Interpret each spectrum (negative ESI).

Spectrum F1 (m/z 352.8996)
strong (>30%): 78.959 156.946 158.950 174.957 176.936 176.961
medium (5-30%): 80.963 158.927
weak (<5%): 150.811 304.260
Likely inorganic or metal-containing ion. Estimated probability 0.80. The spectrum may be mixed. Eluted at 676 s. Energy setting: 40.

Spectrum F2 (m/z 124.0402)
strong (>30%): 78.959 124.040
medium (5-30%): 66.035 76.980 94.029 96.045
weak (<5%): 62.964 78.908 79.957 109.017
The ion is C6H6NO2-. Eluted at 674 s. Energy setting: 40.

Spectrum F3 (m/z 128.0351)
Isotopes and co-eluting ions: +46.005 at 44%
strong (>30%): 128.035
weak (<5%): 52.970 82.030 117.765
The ion is C5H6NO3-. A better scan would help confirm this. Eluted at 676 s. Energy setting: 40.

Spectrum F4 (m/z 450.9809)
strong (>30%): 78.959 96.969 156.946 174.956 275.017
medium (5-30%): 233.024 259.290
Likely inorganic or metal-containing ion. Estimated probability 0.80. Eluted at 675 s. Energy setting: 40.

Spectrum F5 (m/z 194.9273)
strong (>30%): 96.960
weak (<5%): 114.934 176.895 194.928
Likely inorganic or metal-containing ion. Estimated probability 0.80. Eluted at 676 s. Energy setting: 40.

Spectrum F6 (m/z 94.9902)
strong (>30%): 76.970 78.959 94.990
Tentatively Methylphosphonic acid, CP(=O)(O)O (CH5O3P, [M-H]-). Class: Organic phosphonic acids and derivatives. Estimated probability 0.53. Eluted at 675 s. Energy setting: 40.
Peak assignments: 94.990 = CH4O3P- (precursor); 78.959 = O3P- loss of CH4
Candidates for CH5O3P [M-H]-, with the chance of each: Methylphosphonic acid, CP(=O)(O)O 0.53; other 0.47

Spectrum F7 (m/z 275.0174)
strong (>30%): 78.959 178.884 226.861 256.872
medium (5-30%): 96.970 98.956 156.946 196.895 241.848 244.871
Ion C6H12O10P-, likely [M-H]- of C6H13O10P; structure open. Some main peaks are unassigned, so the spectrum may be mixed. The spectrum may be mixed. Eluted at 674 s. Energy setting: 40.

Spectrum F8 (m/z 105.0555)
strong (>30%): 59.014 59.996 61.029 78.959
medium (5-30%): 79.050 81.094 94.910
[M-H]- of C4H10O3; a weak lead is Diethylene glycol, OCCOCCO or something close to it. Eluted at 674 s. Energy setting: 40.

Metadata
MS platform: Thermo Q Exactive HF-X Orbitrap
Run type: pooled QC
Method: data-dependent MS/MS, negative mode
Run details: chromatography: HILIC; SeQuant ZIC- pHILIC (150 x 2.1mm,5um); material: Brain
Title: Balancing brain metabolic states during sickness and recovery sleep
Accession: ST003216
